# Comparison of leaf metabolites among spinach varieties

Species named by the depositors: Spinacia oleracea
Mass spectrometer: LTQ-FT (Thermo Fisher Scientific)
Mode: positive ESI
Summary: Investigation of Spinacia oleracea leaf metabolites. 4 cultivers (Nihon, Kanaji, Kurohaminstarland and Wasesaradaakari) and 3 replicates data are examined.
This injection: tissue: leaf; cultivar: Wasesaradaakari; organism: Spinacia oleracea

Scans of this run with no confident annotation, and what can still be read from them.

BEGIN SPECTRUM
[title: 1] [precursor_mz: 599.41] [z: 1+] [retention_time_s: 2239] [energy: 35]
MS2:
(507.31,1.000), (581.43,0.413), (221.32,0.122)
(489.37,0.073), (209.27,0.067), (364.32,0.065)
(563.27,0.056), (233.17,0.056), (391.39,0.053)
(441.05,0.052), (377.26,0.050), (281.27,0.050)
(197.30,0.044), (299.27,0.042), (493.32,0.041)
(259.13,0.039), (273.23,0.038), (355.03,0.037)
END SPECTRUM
Best ion formula, uncertain: C40H55O4+. This spectrum alone may not be enough to confirm it.

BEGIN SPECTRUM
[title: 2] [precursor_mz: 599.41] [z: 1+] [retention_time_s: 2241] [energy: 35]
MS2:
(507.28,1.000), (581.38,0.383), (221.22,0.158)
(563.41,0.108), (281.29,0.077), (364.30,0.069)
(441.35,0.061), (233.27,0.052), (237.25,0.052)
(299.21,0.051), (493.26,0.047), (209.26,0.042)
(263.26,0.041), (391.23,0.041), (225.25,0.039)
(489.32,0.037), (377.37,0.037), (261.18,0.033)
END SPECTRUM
Best ion formula, uncertain: C40H55O4+. This spectrum alone may not be enough to confirm it.

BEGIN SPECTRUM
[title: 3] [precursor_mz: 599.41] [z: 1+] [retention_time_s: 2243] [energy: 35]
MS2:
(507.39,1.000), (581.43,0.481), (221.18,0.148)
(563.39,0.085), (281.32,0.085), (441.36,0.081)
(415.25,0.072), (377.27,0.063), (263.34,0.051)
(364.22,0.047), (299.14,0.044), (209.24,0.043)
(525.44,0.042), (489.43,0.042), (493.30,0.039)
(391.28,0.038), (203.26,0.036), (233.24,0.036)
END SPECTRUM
Best ion formula, uncertain: C40H55O4+. This spectrum alone may not be enough to confirm it.

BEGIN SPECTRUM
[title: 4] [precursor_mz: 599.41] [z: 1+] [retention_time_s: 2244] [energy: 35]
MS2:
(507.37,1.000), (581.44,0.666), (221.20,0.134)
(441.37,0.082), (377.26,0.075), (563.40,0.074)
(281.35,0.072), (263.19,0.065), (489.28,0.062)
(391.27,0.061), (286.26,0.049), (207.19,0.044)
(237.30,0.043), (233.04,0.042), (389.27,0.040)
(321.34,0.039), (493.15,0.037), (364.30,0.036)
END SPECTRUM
Best ion formula, uncertain: C40H55O4+. This spectrum alone may not be enough to confirm it.

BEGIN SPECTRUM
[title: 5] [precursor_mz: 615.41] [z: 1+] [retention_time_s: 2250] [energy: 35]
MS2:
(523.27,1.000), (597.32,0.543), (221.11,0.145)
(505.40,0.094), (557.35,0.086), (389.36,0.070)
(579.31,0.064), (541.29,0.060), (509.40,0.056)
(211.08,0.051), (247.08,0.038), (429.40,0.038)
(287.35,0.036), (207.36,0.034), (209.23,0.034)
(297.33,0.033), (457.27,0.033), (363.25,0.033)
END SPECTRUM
Best ion formula, uncertain: C40H55O5+. This spectrum alone may not be enough to confirm it.

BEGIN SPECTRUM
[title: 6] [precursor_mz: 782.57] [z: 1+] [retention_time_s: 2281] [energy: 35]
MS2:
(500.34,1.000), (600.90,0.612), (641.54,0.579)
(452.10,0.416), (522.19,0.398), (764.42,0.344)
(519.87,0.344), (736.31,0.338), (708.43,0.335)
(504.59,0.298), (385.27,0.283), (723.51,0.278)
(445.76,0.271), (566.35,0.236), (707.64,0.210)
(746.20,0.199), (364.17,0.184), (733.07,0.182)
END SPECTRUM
Best ion formula, uncertain: C44H81NO8P+. This spectrum alone may not be enough to confirm it.

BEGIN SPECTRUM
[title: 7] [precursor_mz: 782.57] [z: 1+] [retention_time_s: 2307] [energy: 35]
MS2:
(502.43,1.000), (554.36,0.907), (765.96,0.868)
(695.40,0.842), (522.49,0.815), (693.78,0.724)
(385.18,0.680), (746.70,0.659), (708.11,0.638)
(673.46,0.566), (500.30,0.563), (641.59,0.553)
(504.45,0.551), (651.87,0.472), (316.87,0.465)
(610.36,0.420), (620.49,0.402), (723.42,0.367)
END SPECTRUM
Best ion formula, uncertain: C44H81NO8P+. This spectrum alone may not be enough to confirm it.

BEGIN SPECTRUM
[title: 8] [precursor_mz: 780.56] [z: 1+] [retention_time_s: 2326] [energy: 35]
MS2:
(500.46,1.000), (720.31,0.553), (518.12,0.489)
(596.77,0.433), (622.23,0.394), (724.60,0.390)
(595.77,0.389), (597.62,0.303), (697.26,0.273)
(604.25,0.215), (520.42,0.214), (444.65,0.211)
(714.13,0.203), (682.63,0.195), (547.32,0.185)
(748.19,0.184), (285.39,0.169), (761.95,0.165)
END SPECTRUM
Best ion formula, uncertain: C44H79NO8P+. This spectrum alone may not be enough to confirm it.

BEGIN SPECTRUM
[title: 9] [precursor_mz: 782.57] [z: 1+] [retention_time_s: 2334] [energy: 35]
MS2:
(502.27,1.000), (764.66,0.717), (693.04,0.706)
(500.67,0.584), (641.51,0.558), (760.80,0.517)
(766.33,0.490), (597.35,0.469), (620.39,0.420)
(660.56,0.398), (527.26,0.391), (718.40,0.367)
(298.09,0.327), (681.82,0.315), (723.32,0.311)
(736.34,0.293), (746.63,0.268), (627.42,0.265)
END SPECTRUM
Best ion formula, uncertain: C44H81NO8P+. This spectrum alone may not be enough to confirm it.

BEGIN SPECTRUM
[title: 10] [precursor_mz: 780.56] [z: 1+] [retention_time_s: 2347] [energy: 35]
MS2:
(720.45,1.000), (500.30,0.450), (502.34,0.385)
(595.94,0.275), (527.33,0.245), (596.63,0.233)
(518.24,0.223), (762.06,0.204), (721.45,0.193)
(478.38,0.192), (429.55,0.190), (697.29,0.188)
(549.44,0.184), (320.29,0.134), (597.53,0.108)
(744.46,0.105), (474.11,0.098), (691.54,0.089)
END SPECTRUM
Best ion formula, uncertain: C44H79NO8P+. This spectrum alone may not be enough to confirm it.

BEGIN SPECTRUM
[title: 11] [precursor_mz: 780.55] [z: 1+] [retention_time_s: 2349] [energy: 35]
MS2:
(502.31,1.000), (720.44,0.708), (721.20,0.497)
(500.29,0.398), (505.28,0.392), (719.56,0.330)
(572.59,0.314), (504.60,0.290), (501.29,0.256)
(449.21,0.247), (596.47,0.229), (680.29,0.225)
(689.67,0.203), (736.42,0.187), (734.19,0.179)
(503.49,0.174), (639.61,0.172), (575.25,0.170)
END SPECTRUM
Best ion formula, uncertain: C44H79NO8P+. This spectrum alone may not be enough to confirm it.

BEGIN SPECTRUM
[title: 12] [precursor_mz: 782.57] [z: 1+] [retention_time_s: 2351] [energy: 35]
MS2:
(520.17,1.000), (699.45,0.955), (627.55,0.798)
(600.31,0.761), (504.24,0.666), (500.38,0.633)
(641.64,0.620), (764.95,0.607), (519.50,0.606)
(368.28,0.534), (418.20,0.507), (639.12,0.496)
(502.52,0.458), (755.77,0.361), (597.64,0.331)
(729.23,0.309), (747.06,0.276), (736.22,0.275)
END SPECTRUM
Best ion formula, uncertain: C44H81NO8P+. This spectrum alone may not be enough to confirm it.

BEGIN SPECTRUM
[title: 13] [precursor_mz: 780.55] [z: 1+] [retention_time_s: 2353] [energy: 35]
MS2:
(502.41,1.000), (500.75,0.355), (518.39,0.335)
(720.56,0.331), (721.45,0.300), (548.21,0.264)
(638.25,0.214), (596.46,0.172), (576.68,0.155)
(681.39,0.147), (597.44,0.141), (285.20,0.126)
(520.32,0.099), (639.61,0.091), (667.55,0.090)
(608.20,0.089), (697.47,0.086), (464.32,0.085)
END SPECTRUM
Best ion formula, uncertain: C44H79NO8P+. This spectrum alone may not be enough to confirm it.

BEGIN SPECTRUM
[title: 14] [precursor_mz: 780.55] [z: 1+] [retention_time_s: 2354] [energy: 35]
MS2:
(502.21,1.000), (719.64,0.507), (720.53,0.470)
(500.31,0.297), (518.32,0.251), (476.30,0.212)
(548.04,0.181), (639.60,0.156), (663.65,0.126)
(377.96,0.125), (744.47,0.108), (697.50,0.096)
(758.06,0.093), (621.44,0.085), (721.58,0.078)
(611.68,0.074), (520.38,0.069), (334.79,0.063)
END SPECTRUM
Best ion formula, uncertain: C44H79NO8P+. This spectrum alone may not be enough to confirm it.

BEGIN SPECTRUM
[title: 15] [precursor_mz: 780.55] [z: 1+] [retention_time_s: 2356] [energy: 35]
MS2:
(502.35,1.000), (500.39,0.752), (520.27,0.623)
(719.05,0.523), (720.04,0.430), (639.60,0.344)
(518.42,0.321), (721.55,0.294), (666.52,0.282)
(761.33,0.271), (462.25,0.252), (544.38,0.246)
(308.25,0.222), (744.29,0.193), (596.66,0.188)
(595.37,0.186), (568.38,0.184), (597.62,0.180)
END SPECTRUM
Best ion formula, uncertain: C44H79NO8P+. This spectrum alone may not be enough to confirm it.
